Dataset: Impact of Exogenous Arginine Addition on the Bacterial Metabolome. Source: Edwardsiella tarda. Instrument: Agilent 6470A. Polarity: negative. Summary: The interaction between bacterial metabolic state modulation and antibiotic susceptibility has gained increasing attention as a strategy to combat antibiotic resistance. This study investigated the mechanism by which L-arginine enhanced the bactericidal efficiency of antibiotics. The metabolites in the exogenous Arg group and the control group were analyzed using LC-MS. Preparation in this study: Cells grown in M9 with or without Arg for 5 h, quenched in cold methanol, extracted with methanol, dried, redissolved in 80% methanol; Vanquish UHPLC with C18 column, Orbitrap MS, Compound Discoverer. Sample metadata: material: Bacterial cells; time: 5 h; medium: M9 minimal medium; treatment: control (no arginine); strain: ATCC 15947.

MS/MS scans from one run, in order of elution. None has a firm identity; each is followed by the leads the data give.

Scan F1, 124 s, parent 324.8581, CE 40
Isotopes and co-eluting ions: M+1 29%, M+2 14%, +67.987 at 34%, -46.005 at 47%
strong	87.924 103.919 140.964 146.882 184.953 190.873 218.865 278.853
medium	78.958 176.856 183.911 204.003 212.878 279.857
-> Reads as inorganic or metal-containing ion. (p = 0.65)

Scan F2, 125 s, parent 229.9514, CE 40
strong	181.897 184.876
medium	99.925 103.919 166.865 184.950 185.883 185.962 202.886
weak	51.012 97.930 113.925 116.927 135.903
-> Reads as inorganic or metal-containing ion. (p = 0.80) The spectrum may be mixed.

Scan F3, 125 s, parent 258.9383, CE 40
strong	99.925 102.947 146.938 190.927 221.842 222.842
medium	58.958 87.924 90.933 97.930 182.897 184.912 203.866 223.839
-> Reads as inorganic or metal-containing ion. (p = 0.80) The spectrum may be mixed.
